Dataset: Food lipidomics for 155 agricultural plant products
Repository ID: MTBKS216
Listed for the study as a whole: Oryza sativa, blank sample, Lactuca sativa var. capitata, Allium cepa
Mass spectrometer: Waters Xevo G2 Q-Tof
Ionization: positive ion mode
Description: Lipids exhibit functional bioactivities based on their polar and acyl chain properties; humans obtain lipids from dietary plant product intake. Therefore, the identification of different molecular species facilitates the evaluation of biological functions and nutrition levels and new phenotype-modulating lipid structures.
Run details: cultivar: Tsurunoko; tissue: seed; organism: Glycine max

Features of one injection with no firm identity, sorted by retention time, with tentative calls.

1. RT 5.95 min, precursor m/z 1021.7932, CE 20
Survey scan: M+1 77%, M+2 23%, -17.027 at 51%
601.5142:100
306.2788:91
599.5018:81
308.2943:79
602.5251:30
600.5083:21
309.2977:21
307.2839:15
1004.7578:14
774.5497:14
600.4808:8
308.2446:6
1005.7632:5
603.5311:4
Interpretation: Likely formula C59H106NO9P ([M+NH4]+, ion C59H110N2O9P+). Class: Glycerophospholipids.
Annotated peaks: 306.2788 C20H36NO+; 308.2446 C15H34NO5+; 308.2943 C20H38NO+; 600.5083 C35H71NO4P+; 602.5251 C35H73NO4P+
Structure candidates for C59H106NO9P [M+NH4]+, most likely first: CCCCCC=CCC=CCCCCCCCC(=O)NCCOP(=O)(O)OCC(COC(=O)CCCCCCCC=CCCCCCCCC)OC(=O)CCCCCCCC=CCC=CCCCCC, p=0.18; other, p=0.82

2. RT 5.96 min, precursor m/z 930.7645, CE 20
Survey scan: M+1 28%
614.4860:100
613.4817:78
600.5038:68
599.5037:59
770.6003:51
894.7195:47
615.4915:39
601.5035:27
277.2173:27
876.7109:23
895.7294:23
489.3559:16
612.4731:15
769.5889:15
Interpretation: Ion formula C57H102NO8+; adduct and structure open. Class: Glycerolipids. What was isolated is the M+2 isotope of that ion.

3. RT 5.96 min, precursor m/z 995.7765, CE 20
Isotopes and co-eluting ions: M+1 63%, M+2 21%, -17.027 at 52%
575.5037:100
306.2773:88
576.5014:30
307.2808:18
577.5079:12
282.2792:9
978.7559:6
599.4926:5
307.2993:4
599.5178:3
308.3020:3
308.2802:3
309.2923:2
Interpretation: Likely formula C57H104NO9P ([M+NH4]+, ion C57H108N2O9P+). Class: Glycerophospholipids.
Annotated peaks: 282.2792 C18H36NO+; 306.2773 C20H36NO+; 576.5014 C36H66NO4+; 978.7559 C57H105NO9P+
Structure candidates for C57H104NO9P [M+NH4]+, most likely first: CCCCCC=CCC=CCCCCCCCC(=O)NCCOP(=O)(O)OCC(COC(=O)CCCCCCCCCCCCCCC)OC(=O)CCCCCCCC=CCC=CCCCCC, p=0.30; CCCCCC=CCC=CCCCCCCCC(=O)NCCOP(=O)(O)OCC(COC(=O)CCCCCCCC=CCC=CCCCCC)OC(=O)CCCCCCCCCCCCCCC, p=0.23; other, p=0.47

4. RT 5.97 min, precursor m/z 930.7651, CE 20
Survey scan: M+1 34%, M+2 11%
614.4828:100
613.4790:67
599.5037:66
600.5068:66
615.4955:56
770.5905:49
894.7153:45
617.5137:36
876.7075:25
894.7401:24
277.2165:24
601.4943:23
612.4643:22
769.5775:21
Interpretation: Ion formula C57H102NO8+; adduct and structure open. Class: Glycerolipids. What was isolated is the M+2 isotope of that ion.

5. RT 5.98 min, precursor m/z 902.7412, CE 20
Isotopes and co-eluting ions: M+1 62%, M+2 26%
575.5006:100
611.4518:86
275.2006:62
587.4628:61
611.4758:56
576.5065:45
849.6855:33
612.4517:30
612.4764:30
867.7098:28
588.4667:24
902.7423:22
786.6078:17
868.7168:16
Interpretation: Ion formula C55H100NO8+; adduct and structure open. Class: Glycerolipids. A better scan would help confirm this.
Annotated peaks: 275.2006 C18H27O2+; 575.5006 C37H67O4+; 587.4628 C37H63O5+; 611.4518 C35H63O8+; 611.4758 C35H65NO7+•; 612.4517 C34H62NO8+; 612.4764 C39H64O5+•; 867.7098 C55H95O7+; 868.7168 C55H96O7+•; 902.7423 precursor

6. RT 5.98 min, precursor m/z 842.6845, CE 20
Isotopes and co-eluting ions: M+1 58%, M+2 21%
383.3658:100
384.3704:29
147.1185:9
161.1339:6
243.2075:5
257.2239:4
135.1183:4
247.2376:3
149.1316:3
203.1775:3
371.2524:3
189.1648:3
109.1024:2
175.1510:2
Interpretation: Unknown.

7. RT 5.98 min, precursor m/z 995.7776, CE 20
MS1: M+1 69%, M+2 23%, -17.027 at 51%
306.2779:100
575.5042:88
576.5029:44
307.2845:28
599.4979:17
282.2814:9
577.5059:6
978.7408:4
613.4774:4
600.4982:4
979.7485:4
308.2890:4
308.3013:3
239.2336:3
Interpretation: Likely formula C57H104NO9P ([M+NH4]+, ion C57H108N2O9P+). Class: Glycerophospholipids.
Annotated peaks: 306.2779 C20H36NO+
Structure candidates for C57H104NO9P [M+NH4]+, most likely first: CCCCCC=CCC=CCCCCCCCC(=O)NCCOP(=O)(O)OCC(COC(=O)CCCCCCCCCCCCCCC)OC(=O)CCCCCCCC=CCC=CCCCCC, p=0.30; CCCCCC=CCC=CCCCCCCCC(=O)NCCOP(=O)(O)OCC(COC(=O)CCCCCCCC=CCC=CCCCCC)OC(=O)CCCCCCCCCCCCCCC, p=0.23; other, p=0.47

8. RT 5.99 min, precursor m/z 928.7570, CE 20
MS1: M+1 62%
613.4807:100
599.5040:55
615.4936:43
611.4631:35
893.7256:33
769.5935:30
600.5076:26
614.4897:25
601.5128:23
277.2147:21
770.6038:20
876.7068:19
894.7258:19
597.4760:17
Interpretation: Likely formula C57H98O8 ([M+NH4]+, ion C57H102NO8+). Class: Glycerolipids.
Annotated peaks: 277.2147 C18H29O2+; 599.5040 C39H67O4+; 611.4631 C39H63O5+; 613.4807 C39H65O5+; 614.4897 C39H66O5+•; 769.5935 C48H81O7+; 770.6038 C48H82O7+•; 876.7068 C56H94NO6+; 893.7256 C57H97O7+; 894.7258 C57H98O7+•

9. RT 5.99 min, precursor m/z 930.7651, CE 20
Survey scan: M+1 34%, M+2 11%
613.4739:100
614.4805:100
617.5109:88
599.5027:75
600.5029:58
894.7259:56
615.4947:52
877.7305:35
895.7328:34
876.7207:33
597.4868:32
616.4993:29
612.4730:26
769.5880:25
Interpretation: Ion formula C57H102NO8+; adduct and structure open. Class: Glycerolipids. What was isolated is the M+2 isotope of that ion.

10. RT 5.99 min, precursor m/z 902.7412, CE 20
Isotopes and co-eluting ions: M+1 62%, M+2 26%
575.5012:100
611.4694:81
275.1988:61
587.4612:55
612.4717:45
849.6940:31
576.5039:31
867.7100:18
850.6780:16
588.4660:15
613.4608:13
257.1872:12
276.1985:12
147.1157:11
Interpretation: Best ion formula, uncertain: C55H100NO8+.
Annotated peaks: 147.1157 C11H15+; 275.1988 C18H27O2+; 575.5012 C37H67O4+; 612.4717 C39H64O5+•; 849.6940 C55H93O6+; 867.7100 C55H95O7+

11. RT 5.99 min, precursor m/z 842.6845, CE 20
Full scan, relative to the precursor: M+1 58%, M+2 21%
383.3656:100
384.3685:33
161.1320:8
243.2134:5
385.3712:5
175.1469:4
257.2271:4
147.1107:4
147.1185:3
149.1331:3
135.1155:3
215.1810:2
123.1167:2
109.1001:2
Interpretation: Tentatively CCCCCC=CCC=CCCCCCCCC(=O)OCC1OC(OC2CCC3(C)C(=CCC4C3CCC3(C)C(C(C)CCC(C)C(C)C)CCC43)C2)C(O)C(O)C1O or a related isomer (C52H88O7, [M+NH4]+). Class: Steroids and steroid derivatives.
Annotated peaks: 161.1320 C12H17+; 383.3656 C28H47+
Structure candidates for C52H88O7 [M+NH4]+, most likely first: CCCCCC=CCC=CCCCCCCCC(=O)OCC1OC(OC2CCC3(C)C(=CCC4C3CCC3(C)C(C(C)CCC(C)C(C)C)CCC43)C2)C(O)C(O)C1O, p=0.53; other, p=0.47

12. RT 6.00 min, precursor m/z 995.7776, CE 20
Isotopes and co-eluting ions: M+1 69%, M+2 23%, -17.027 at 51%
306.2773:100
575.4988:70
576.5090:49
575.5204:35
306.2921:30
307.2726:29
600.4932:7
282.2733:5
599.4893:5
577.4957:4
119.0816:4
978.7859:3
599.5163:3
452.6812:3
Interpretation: Likely formula C57H104NO9P ([M+NH4]+, ion C57H108N2O9P+). Class: Glycerophospholipids. A better scan would help confirm this.
Annotated peaks: 306.2773 C20H36NO+; 307.2726 C19H35N2O+; 576.5090 C33H71NO4P+
Structure candidates for C57H104NO9P [M+NH4]+, most likely first: CCCCCC=CCC=CCCCCCCCC(=O)NCCOP(=O)(O)OCC(COC(=O)CCCCCCCCCCCCCCC)OC(=O)CCCCCCCC=CCC=CCCCCC, p=0.30; CCCCCC=CCC=CCCCCCCCC(=O)NCCOP(=O)(O)OCC(COC(=O)CCCCCCCC=CCC=CCCCCC)OC(=O)CCCCCCCCCCCCCCC, p=0.19; other, p=0.51

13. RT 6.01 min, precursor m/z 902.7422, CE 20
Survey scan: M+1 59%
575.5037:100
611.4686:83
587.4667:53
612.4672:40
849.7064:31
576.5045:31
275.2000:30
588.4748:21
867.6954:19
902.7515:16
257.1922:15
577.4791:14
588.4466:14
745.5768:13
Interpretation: Ion formula C55H100NO8+; adduct and structure open. Class: Glycerolipids. A better scan would help confirm this.
Annotated peaks: 275.2000 C18H27O2+; 575.5037 C37H67O4+; 577.4791 C36H65O5+; 587.4667 C37H63O5+; 588.4466 C32H62NO8+; 588.4748 C37H64O5+•; 849.7064 C51H95NO8+•; 902.7515 precursor

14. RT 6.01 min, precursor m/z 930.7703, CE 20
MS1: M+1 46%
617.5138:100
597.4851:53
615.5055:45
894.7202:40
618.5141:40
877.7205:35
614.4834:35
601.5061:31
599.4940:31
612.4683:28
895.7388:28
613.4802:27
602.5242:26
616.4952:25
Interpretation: Best ion formula, uncertain: C57H102NO8+. What was isolated is the M+2 isotope of that ion.

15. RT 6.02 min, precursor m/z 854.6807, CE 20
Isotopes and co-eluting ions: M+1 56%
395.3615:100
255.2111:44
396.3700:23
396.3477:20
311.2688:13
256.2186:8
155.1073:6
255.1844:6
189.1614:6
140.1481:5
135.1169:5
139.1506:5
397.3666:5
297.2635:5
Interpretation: Ion formula C53H92NO7+; adduct and structure open. Much of the strong signal is not assigned to this ion.

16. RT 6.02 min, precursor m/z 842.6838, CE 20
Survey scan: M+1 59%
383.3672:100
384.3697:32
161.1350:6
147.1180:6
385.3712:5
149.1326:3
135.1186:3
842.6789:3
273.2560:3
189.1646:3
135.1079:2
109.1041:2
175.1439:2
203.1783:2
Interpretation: Tentatively CCCCCC=CCC=CCCCCCCCC(=O)OCC1OC(OC2CCC3(C)C(=CCC4C3CCC3(C)C(C(C)CCC(C)C(C)C)CCC43)C2)C(O)C(O)C1O or a related isomer (C52H88O7, [M+NH4]+). Class: Steroids and steroid derivatives.
Annotated peaks: 147.1180 C11H15+; 383.3672 C28H47+; 842.6789 precursor
Structure candidates for C52H88O7 [M+NH4]+, most likely first: CCCCCC=CCC=CCCCCCCCC(=O)OCC1OC(OC2CCC3(C)C(=CCC4C3CCC3(C)C(C(C)CCC(C)C(C)C)CCC43)C2)C(O)C(O)C1O, p=0.52; other, p=0.48

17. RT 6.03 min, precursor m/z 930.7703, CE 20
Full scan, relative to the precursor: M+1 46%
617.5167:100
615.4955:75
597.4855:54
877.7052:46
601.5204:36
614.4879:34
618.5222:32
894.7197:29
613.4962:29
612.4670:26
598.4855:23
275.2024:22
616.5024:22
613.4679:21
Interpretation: Best ion formula, uncertain: C57H102NO8+. What was isolated is the M+2 isotope of that ion.

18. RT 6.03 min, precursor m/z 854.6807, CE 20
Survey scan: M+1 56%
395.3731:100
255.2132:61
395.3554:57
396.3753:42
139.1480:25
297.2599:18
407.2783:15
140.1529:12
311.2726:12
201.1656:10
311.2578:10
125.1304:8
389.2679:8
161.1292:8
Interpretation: Best ion formula, uncertain: C53H92NO7+. Class: Steroids and steroid derivatives.
Annotated peaks: 139.1480 C10H19+; 297.2599 C22H33+; 311.2578 C19H35O3+; 311.2726 C23H35+; 389.2679 C24H37O4+; 395.3554 C28H45N+•; 407.2783 C24H39O5+

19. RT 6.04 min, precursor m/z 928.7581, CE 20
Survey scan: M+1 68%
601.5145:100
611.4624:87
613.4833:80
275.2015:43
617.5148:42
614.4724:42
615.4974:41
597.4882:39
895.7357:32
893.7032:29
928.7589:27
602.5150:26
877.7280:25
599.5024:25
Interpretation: Best ion formula, uncertain: C57H102NO8+.
Annotated peaks: 275.2015 C18H27O2+; 597.4882 C39H65O4+; 599.5024 C39H67O4+; 601.5145 C39H69O4+; 611.4624 C39H63O5+; 613.4833 C39H65O5+; 615.4974 C39H67O5+; 617.5148 C39H69O5+; 928.7589 precursor

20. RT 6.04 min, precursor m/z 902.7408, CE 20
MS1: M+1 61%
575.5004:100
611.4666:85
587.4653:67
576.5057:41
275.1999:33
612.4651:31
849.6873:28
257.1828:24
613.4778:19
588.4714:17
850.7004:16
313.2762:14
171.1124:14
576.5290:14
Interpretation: Ion formula C55H100NO8+; adduct and structure open. A better scan would help confirm this.

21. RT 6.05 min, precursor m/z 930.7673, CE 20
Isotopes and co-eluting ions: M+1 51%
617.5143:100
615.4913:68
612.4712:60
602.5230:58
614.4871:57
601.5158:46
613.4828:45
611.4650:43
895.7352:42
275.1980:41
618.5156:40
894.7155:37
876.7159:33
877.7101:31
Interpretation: Best ion formula, uncertain: C57H104NO8+. A better scan would help confirm this.
Annotated peaks: 601.5158 C39H69O4+; 602.5230 C39H70O4+•; 612.4712 C39H64O5+•; 613.4828 C39H65O5+; 614.4871 C39H66O5+•; 617.5143 C39H69O5+; 876.7159 C57H96O6+•; 895.7352 C57H99O7+

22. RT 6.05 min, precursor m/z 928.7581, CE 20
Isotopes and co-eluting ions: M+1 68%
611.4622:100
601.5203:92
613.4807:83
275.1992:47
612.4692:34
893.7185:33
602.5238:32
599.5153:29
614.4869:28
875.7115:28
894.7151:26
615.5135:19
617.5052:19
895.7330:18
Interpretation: Ion formula C57H102NO8+; adduct and structure open. Class: Glycerolipids.
Annotated peaks: 275.1992 C18H27O2+; 601.5203 C39H69O4+; 613.4807 C39H65O5+; 617.5052 C38H67NO5+•; 875.7115 C57H95O6+; 893.7185 C57H97O7+; 894.7151 C56H96NO7+

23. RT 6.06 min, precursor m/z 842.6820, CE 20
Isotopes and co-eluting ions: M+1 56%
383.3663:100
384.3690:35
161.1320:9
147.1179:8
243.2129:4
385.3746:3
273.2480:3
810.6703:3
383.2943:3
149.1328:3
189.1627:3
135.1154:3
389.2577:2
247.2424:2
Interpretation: Tentatively CCCCCC=CCC=CCCCCCCCC(=O)OCC1OC(OC2CCC3(C)C(=CCC4C3CCC3(C)C(C(C)CCC(C)C(C)C)CCC43)C2)C(O)C(O)C1O or a related isomer (C52H88O7, [M+NH4]+). Class: Steroids and steroid derivatives.
Annotated peaks: 147.1179 C11H15+; 161.1320 C12H17+; 383.3663 C28H47+
Structure candidates for C52H88O7 [M+NH4]+, most likely first: CCCCCC=CCC=CCCCCCCCC(=O)OCC1OC(OC2CCC3(C)C(=CCC4C3CCC3(C)C(C(C)CCC(C)C(C)C)CCC43)C2)C(O)C(O)C1O, p=0.53; other, p=0.47

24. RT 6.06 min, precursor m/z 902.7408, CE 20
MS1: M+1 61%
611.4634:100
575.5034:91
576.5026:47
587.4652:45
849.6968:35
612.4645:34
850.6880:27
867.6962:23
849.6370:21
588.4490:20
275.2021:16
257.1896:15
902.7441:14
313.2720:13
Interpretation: Ion formula C55H100NO8+; adduct and structure open. Class: Glycerolipids.
Annotated peaks: 257.1896 C18H25O+; 275.2021 C18H27O2+; 313.2720 C19H37O3+; 575.5034 C37H67O4+; 576.5026 C36H66NO4+; 587.4652 C37H63O5+; 588.4490 C32H62NO8+; 849.6968 C55H93O6+; 850.6880 C54H92NO6+; 902.7441 precursor

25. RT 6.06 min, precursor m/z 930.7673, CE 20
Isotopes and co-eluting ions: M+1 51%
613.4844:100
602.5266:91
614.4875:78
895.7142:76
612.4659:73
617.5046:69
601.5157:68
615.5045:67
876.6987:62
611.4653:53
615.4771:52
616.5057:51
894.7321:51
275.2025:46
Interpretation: Best ion formula, uncertain: C57H104NO8+. A better scan would help confirm this.
Annotated peaks: 275.2025 C18H27O2+; 601.5157 C39H69O4+; 602.5266 C39H70O4+•; 613.4844 C39H65O5+; 614.4875 C39H66O5+•; 616.5057 C39H68O5+•; 617.5046 C38H67NO5+•; 894.7321 C57H98O7+•

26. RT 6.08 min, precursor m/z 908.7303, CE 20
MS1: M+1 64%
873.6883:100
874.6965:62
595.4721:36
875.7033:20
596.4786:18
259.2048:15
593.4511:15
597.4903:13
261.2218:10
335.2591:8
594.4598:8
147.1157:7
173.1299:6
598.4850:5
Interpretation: Best ion formula, uncertain: C57H98NO7+. A better scan would help confirm this.
Annotated peaks: 147.1157 C11H15+; 259.2048 C18H27O+; 261.2218 C18H29O+; 335.2591 C21H35O3+; 595.4721 C39H63O4+; 596.4786 C39H64O4+•; 597.4903 C39H65O4+; 874.6965 C56H92NO6+; 875.7033 C56H93NO6+•

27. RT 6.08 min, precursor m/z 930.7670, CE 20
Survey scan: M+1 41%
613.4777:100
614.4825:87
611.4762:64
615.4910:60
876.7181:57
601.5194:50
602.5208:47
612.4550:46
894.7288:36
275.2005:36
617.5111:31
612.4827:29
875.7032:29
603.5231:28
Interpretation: Best ion formula, uncertain: C57H104NO8+. A better scan would help confirm this.
Annotated peaks: 275.2005 C18H27O2+; 601.5194 C39H69O4+; 611.4762 C35H65NO7+•; 612.4827 C35H66NO7+; 614.4825 C38H64NO5+; 617.5111 C39H69O5+; 876.7181 C57H96O6+•; 894.7288 C57H98O7+•

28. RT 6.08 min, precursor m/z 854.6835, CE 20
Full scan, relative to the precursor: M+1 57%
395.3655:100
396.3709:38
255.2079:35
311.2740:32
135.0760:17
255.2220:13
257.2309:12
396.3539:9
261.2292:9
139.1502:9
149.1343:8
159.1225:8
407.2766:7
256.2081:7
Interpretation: Likely formula C53H88O7 ([M+NH4]+, ion C53H92NO7+). A better scan would help confirm this.
Annotated peaks: 311.2740 C23H35+; 395.3655 C29H47+; 407.2766 C24H39O5+

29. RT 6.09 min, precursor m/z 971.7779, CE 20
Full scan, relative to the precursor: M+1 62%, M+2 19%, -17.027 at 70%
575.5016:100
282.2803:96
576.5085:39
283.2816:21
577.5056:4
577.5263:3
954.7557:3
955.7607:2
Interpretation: Likely formula C55H104NO9P ([M+NH4]+, ion C55H108N2O9P+). Class: Glycerophospholipids.
Annotated peaks: 282.2803 C18H36NO+; 576.5085 C33H71NO4P+
Structure candidates for C55H104NO9P [M+NH4]+, most likely first: CCCCCC=CCC=CCCCCCCCC(=O)OCC(COP(=O)(O)OCCNC(=O)CCCCCCCCCCCCCCC)OC(=O)CCCCCCCCCCCCCCC, p=0.21; CCCCCC=CCC=CCCCCCCCC(=O)OC(COC(=O)CCCCCCCCCCCCCCC)COP(=O)(O)OCCNC(=O)CCCCCCCCCCCCCCC, p=0.18; other, p=0.61
